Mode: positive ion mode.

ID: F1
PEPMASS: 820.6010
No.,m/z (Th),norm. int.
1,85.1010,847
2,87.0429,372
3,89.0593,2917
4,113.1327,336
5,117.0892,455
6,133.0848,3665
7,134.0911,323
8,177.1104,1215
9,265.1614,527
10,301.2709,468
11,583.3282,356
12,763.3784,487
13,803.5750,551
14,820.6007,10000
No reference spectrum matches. No confident formula. Small ions: 113.1327 C8H17+, 89.0593 C4H9O2+, 87.0429 C4H7O2+, 85.1010 C6H13+. Commonly read as 89.0593 (polyethylene glycol unit), though other structures fit. Observed at 6.5 min.

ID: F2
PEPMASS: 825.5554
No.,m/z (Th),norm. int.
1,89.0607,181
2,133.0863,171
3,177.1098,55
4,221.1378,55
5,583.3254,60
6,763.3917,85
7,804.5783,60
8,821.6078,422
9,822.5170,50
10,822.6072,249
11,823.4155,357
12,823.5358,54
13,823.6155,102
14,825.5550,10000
Tentative composition C40H82NaO15+. This ion alone may not settle the call. Observed at 6.5 min.

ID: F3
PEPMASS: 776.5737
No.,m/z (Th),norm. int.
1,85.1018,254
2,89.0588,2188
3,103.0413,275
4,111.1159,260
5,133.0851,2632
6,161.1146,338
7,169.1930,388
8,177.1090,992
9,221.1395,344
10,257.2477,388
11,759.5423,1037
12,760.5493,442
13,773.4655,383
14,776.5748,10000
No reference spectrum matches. No confident formula. Mass differences fit NH3 to 759.5423. Small ions: 169.1930 C12H25+, 111.1159 C8H15+, 89.0588 C4H9O2+, 85.1018 C6H13+. Commonly read as 89.0588 (polyethylene glycol unit), though other structures fit. Observed at 6.5 min.

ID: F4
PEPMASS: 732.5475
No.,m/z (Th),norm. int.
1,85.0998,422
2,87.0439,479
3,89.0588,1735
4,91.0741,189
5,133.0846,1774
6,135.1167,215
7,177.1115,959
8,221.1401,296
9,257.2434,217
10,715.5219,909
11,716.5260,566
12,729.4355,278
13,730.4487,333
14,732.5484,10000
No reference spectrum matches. No confident formula. Small ions: 135.1167 C10H15+, 91.0741 C4H11O2+, 89.0588 C4H9O2+, 87.0439 C4H7O2+, 85.0998 C6H13+. Commonly read as 89.0588 (polyethylene glycol unit), though other structures fit. Observed at 6.6 min.

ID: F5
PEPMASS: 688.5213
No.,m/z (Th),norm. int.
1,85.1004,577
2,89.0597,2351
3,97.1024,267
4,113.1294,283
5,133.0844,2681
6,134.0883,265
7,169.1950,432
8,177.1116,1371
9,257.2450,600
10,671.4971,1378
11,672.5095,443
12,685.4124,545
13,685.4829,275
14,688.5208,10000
C34H74NO12+; most likely C34H70O12 as [M+NH4]+. No structure assigned. Estimated probability 0.84. Observed at 6.6 min.
Annotated peaks: 85.1004 = C6H13+; 89.0597 = C4H9O2+; 133.0844 = C6H13O3+; 169.1950 = C12H25+; 177.1116 = C8H17O4+; 257.2450 = C16H33O2+; 688.5208 = C34H74NO12+ (precursor)
Candidates for C34H70O12 [M+NH4]+, with the chance of each: 0.48 CCCCCCCCCCCCOCCOCCOCCOCCOCCOCCOCCOCCOCCOCCOCCO; 0.52 something else

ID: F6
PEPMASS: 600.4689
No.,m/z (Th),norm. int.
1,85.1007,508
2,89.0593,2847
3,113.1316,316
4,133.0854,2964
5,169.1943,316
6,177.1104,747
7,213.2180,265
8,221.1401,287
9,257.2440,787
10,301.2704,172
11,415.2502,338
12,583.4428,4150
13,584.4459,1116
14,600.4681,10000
[M+NH4]+ of C30H62O10; a weak lead is Polidocanol, CCCCCCCCCCCCOCCOCCOCCOCCOCCOCCOCCOCCOCCO or something close to it. Estimated probability 0.55. Observed at 6.6 min.
Annotated peaks: 85.1007 = C6H13+; 89.0593 = C4H9O2+; 113.1316 = C8H17+; 133.0854 = C6H13O3+; 169.1943 = C12H25+; 177.1104 = C8H17O4+; 213.2180 = C14H29O+; 257.2440 = C16H33O2+; 301.2704 = C18H37O3+; 415.2502 = C18H39O10+; 600.4681 = C30H66NO10+ (precursor)
Candidates for C30H62O10 [M+NH4]+, with the chance of each: 0.55 Polidocanol, CCCCCCCCCCCCOCCOCCOCCOCCOCCOCCOCCOCCOCCO; 0.45 something else

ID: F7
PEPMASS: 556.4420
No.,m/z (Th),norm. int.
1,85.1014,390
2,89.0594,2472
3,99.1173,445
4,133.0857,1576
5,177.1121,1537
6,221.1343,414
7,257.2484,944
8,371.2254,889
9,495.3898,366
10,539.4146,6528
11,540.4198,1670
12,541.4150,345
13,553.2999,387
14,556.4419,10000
[M+NH4]+ of C28H58O9; a weak lead is Octaethylene glycol monododecyl ether, CCCCCCCCCCCCOCCOCCOCCOCCOCCOCCOCCOCCO or something close to it. Estimated probability 0.62. Observed at 6.6 min.
Annotated peaks: 85.1014 = C6H13+; 89.0594 = C4H9O2+; 99.1173 = C7H15+; 133.0857 = C6H13O3+; 177.1121 = C8H17O4+; 371.2254 = C16H35O9+; 539.4146 = C28H59O9+ (NH3 lost); 556.4419 = C28H62NO9+ (precursor)
Candidates for C28H58O9 [M+NH4]+, with the chance of each: 0.62 Octaethylene glycol monododecyl ether, CCCCCCCCCCCCOCCOCCOCCOCCOCCOCCOCCOCCO; 0.38 something else

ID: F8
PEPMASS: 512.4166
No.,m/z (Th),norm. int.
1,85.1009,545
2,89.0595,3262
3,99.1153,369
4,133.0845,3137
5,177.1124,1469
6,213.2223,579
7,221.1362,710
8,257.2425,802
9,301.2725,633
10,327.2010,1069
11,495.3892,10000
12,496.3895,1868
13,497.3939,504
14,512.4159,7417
[M+NH4]+ of C26H54O8; a weak lead is Dodecylheptaglycol, CCCCCCCCCCCCOCCOCCOCCOCCOCCOCCOCCO or something close to it. Class: Organooxygen compounds. Estimated probability 0.68. Observed at 6.6 min.
Annotated peaks: 85.1009 = C6H13+; 89.0595 = C4H9O2+; 133.0845 = C6H13O3+; 177.1124 = C11H15NO+•; 221.1362 = C10H21O5+; 327.2010 = C14H31O8+; 495.3892 = C26H55O8+ (NH3 lost); 512.4159 = C26H58NO8+ (precursor)
Candidates for C26H54O8 [M+NH4]+, with the chance of each: 0.68 Dodecylheptaglycol, CCCCCCCCCCCCOCCOCCOCCOCCOCCOCCOCCO; 0.32 something else

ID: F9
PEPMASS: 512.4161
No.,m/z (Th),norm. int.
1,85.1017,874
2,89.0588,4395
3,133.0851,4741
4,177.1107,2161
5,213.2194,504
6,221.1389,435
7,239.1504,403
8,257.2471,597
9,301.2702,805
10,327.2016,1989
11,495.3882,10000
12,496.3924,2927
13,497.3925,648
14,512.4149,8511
[M+NH4]+ of C26H54O8; a weak lead is Dodecylheptaglycol, CCCCCCCCCCCCOCCOCCOCCOCCOCCOCCOCCO or something close to it. Estimated probability 0.69. Observed at 6.6 min.
Annotated peaks: 85.1017 = C6H13+; 89.0588 = C4H9O2+; 133.0851 = C6H13O3+; 177.1107 = C8H17O4+; 213.2194 = C14H29O+; 257.2471 = C16H33O2+; 495.3882 = C26H55O8+ (NH3 lost); 512.4149 = C26H58NO8+ (precursor)
Candidates for C26H54O8 [M+NH4]+, with the chance of each: 0.69 Dodecylheptaglycol, CCCCCCCCCCCCOCCOCCOCCOCCOCCOCCOCCO; 0.31 something else

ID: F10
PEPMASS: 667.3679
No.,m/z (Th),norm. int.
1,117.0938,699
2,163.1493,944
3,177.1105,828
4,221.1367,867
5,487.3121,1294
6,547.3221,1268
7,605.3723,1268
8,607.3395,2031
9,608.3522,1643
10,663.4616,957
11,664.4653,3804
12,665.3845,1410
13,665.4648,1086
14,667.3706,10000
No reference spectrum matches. No confident formula. Mass differences fit C2H4O2 to 607.3395. Observed at 6.7 min.

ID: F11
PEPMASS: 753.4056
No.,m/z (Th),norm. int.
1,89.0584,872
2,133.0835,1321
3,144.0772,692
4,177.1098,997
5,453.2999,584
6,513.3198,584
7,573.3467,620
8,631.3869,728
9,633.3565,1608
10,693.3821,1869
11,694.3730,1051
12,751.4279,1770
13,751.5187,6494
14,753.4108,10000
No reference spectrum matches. No confident formula. Mass differences fit C2H4O2 to 693.3821. Small ions: 89.0584 C4H9O2+. Observed at 6.7 min.

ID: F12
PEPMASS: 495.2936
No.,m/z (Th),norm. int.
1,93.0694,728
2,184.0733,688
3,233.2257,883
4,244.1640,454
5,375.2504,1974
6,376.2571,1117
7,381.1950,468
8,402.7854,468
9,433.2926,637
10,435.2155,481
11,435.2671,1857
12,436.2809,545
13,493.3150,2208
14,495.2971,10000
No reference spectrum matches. No confident formula. Mass differences fit C2H4O2 to 435.2671. Small ions: 93.0694 C7H9+. Observed at 6.7 min.

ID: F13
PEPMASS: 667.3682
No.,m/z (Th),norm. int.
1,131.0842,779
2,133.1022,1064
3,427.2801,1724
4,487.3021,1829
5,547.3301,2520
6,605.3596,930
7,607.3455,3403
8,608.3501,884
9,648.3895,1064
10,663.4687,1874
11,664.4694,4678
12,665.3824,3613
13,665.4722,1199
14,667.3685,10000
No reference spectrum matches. No confident formula. Mass differences fit C2H4O2 to 607.3455, C6H12O6 to 487.3021. Small ions: 131.0842 C10H11+. Observed at 6.7 min.

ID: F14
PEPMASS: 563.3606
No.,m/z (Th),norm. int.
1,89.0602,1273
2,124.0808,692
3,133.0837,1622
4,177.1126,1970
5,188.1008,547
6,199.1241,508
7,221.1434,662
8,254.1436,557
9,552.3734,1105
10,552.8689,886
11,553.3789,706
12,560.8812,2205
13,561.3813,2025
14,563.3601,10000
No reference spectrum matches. No confident formula. Small ions: 89.0602 C4H9O2+. Commonly read as 89.0602 (polyethylene glycol unit), though other structures fit. Observed at 6.7 min.

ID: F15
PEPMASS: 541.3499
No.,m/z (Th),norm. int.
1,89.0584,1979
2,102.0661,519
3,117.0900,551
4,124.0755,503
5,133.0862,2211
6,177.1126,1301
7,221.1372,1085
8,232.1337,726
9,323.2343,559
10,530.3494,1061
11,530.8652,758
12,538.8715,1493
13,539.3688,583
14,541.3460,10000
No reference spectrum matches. No confident formula. Small ions: 124.0755 C7H10NO+, 89.0584 C4H9O2+. Commonly read as 89.0584 (polyethylene glycol unit), though other structures fit. Observed at 6.8 min.

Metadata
Organism: Homo sapiens
MS platform: maXis
Study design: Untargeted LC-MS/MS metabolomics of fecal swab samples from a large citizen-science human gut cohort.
Material: feces
Extract: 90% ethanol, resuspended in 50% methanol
Title: AmericanGut3K dataset
